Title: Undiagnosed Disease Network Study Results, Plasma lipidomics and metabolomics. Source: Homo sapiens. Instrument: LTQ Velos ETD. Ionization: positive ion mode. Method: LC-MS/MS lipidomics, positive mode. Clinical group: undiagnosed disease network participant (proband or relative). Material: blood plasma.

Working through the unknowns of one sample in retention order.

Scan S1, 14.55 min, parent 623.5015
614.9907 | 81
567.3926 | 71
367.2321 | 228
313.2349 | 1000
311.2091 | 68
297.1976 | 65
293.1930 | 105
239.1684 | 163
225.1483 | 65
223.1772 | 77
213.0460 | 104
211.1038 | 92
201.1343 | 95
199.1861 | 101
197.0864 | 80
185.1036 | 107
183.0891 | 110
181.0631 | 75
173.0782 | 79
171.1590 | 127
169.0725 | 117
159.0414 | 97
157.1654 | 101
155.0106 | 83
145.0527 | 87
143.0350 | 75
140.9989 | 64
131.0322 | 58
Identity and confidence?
Ion formula C41H67O4+; adduct and structure open. This scan alone may not settle the call.

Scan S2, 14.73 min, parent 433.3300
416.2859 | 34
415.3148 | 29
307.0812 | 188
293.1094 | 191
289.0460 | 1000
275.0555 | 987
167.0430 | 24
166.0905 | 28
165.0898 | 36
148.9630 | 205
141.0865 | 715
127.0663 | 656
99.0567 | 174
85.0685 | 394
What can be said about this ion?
Best ion formula, uncertain: C27H45O4+. This scan alone may not settle the call. Much of the strong signal is not assigned to this ion.

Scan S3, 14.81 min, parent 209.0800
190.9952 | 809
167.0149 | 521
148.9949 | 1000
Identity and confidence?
Reads as calcium adduct ion (CaC5H17N2O4+). This scan alone may not settle the call.

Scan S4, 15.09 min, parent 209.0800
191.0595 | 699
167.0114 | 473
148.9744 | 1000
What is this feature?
Best ion formula, uncertain: C11H13O4+. Much of the strong signal is not assigned to this ion.

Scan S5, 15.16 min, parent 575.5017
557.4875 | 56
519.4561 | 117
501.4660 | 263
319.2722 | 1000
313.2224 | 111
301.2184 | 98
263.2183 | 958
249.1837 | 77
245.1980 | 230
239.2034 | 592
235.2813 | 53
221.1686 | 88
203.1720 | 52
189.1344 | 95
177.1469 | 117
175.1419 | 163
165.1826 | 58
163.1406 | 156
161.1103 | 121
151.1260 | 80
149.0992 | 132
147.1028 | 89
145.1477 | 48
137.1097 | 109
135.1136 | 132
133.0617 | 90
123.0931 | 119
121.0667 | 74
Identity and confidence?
Best ion formula, uncertain: C37H67O4+. This scan alone may not settle the call.

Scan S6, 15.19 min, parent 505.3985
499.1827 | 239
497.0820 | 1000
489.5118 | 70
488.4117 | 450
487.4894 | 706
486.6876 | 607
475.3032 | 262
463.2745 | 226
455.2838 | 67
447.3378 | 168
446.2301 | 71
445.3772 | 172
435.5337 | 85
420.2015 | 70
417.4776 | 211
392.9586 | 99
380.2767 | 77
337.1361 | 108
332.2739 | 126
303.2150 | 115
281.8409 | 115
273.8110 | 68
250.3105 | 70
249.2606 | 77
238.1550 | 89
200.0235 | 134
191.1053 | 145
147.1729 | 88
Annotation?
Best ion formula, uncertain: C30H53N2O4+. This scan alone may not settle the call. Much of the strong signal is not assigned to this ion.

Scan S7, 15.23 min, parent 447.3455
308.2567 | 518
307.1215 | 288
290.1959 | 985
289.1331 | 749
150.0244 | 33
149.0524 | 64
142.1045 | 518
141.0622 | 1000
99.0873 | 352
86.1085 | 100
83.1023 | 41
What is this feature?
Best ion formula, uncertain: C28H47O4+. This scan alone may not settle the call. Much of the strong signal is not assigned to this ion.

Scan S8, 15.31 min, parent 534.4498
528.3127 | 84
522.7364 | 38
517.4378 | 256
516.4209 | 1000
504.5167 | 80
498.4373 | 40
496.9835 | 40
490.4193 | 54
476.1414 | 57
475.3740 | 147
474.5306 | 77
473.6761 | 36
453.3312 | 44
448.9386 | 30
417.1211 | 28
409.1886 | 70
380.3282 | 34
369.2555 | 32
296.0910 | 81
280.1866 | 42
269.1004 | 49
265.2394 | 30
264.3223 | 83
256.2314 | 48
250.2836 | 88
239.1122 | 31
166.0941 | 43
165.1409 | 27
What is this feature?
Best ion formula, uncertain: C33H60NO4+. This scan alone may not settle the call.
